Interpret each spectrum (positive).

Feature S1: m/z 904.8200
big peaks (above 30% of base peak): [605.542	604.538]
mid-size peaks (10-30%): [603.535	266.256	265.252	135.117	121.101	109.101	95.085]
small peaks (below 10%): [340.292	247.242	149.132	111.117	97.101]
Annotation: Tentative composition C57H108NO6+. The selected precursor is its M+2 isotope peak. tR 1691 s.

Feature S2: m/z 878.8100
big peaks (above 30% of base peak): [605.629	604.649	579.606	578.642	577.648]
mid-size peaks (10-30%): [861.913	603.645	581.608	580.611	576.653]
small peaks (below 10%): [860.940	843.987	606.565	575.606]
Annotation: The ion is C55H106NO6+. The selected precursor is its M+2 isotope peak. tR 1698 s.

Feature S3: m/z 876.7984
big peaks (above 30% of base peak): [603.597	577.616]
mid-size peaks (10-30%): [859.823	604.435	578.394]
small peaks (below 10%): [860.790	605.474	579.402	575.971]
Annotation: The ion is C55H106NO6+. Likely class: Glycerolipids. This scan alone may not settle the call. tR 1687 s.

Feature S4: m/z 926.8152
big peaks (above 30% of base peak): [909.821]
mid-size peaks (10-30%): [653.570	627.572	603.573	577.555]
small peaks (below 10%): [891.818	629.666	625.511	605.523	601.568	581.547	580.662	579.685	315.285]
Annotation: The ion is C59H108NO6+. This scan alone may not settle the call. tR 1680 s.

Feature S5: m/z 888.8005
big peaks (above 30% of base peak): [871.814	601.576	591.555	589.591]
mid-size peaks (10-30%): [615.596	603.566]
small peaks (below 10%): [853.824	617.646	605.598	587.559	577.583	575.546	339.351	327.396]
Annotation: Tentative composition C56H106NO6+. tR 1684 s.
Annotated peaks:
587.559 C36H75O5+
589.591 C40H77O2+
601.576 C37H77O5+

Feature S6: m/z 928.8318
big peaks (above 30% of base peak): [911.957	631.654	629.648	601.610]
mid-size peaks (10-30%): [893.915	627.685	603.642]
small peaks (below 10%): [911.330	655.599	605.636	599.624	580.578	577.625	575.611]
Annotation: The ion is C59H110NO6+. This scan alone may not settle the call. tR 1698 s.

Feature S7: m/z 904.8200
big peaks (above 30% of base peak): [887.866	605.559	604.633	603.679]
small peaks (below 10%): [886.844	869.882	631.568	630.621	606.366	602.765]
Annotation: Tentative composition C57H108NO6+. The selected precursor is its M+2 isotope peak. tR 1691 s.

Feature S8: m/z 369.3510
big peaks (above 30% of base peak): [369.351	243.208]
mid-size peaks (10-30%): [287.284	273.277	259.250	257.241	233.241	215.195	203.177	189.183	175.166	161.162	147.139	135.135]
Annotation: Tentative composition C27H45+. This scan alone may not settle the call. Much of the strong signal is not assigned to this ion. tR 1682 s.

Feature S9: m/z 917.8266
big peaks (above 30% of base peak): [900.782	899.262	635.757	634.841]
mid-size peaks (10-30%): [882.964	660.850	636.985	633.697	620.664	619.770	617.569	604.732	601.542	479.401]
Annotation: Tentative composition C57H109N2O6+. This ion alone may not settle the call. tR 1692 s.

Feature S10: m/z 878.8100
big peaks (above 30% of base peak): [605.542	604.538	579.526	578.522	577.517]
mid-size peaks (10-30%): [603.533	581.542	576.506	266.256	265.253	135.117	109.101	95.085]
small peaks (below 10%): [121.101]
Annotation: Tentative composition C55H106NO6+. The selected precursor is its M+2 isotope peak. tR 1698 s.

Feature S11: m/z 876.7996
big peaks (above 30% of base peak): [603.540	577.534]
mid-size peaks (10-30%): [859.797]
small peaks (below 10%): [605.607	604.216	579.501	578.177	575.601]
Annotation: The ion is C55H106NO6+. This scan alone may not settle the call. Much of the strong signal is not assigned to this ion. tR 1696 s.

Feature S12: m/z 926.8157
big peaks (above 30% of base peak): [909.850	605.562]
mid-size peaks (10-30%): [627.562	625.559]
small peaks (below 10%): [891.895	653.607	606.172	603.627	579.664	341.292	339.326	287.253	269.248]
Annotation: The ion is C59H108NO6+. This scan alone may not settle the call. tR 1688 s.

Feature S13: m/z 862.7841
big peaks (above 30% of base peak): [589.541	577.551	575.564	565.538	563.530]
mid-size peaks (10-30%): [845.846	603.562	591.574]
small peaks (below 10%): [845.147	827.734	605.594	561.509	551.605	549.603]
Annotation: Tentative composition C54H104NO6+. tR 1686 s.
Annotated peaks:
561.509 C33H69O6+
589.541 C35H73O6+
591.574 C39H75O3+
603.562 C39H73NO3+•

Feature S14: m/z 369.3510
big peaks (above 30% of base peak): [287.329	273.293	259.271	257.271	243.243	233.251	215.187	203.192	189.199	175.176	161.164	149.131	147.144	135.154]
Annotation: The ion is C27H45+. This scan alone may not settle the call. Much of the strong signal is not assigned to this ion. tR 1692 s.

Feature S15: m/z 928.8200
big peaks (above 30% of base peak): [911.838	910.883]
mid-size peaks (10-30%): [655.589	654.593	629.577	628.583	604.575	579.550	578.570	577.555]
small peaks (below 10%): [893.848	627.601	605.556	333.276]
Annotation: Tentative composition C59H108NO6+. The selected precursor is its M+2 isotope peak. tR 1681 s.

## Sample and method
Organism: Homo sapiens
MS platform: LTQ Velos ETD
This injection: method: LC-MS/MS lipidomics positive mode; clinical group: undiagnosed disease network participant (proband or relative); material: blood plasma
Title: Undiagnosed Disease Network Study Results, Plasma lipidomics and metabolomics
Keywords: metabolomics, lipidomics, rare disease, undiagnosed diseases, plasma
